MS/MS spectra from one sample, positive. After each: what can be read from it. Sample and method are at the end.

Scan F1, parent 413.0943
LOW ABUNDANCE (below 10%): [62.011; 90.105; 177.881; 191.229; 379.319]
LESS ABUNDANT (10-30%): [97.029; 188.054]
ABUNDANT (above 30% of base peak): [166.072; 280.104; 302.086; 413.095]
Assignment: Fragments with one fitting formula: 166.072 C6H8N5O+, 97.029 C5H5O2+. Retention 0.6 min.

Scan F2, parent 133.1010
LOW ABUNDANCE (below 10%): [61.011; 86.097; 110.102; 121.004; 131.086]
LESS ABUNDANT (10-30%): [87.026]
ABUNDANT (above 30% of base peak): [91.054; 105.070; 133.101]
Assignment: The ion is C10H13+. A better scan would help confirm this. Retention 3.6 min.
Assigned peaks: 91.054: C7H7+ | 105.070: C8H9+ | 133.101: precursor

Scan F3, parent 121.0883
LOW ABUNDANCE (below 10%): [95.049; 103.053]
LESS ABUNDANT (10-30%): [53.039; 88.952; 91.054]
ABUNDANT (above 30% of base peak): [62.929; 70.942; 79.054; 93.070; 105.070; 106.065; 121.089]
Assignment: Fragments with one fitting formula: 106.065 C7H8N+, 105.070 C8H9+, 93.070 C7H9+, 91.054 C7H7+, 79.054 C6H7+, 53.039 C4H5+. Commonly read as 91.054 (benzyl or tropylium), though other structures fit. Retention 5.2 min.

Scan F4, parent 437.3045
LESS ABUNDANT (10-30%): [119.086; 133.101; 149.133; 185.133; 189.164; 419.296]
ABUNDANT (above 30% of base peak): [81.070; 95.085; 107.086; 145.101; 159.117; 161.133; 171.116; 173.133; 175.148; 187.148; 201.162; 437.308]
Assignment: Fragments with one fitting formula: 173.133 C13H17+, 171.116 C13H15+, 161.133 C12H17+, 159.117 C12H15+, 145.101 C11H13+, 133.101 C10H13+, 119.086 C9H11+, 107.086 C8H11+, 95.085 C7H11+, 81.070 C6H9+. Retention 5.8 min.

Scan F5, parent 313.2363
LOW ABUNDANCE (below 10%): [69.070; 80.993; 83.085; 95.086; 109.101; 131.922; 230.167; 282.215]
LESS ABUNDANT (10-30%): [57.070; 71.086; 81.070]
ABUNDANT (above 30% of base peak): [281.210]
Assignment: Ion formula probably C18H33O4+. Another ion of the same compound would help confirm this. Retention 6.4 min.
Assigned peaks: 57.070: C4H9+ | 71.086: C5H11+ | 81.070: C6H9+ | 83.085: C6H11+ | 95.086: C7H11+ | 109.101: C8H13+ | 281.210: C17H29O3+

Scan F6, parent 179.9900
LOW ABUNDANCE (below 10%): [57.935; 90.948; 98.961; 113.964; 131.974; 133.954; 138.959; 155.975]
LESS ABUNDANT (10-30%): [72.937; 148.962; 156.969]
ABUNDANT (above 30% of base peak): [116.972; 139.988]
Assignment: Reads as inorganic or metal-containing ion. Retention 9.0 min.

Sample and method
Organism or sample type: Mus musculus
MS platform: Q Exactive
Preparation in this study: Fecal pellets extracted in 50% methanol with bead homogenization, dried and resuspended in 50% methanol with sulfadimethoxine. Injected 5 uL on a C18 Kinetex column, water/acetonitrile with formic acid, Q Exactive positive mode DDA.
Study design: Male C57BL/6N mice were immunized with heat-killed Mycobacterium vaccae or vehicle, then kept under normal light:dark cycles or chronic disruption of rhythms, with some exposed to social defeat. Fecal metabolomes were profiled by LC-MS/MS on days -1, 48 and 62 to test effects of immunization and rhythm disruption.
Sample metadata: material: feces; method: C18 reverse phase, positive mode, Q Exactive; social defeat: SHC; treatment: heat-killed Mycobacterium vaccae immunization (vs vehicle); setting: normal light:dark cycle; time: day 48; latitude and longitude as deposited: 40.10 N, 107.25 W; strain: C57BL/6N
Data set: ONR Primary - Stool
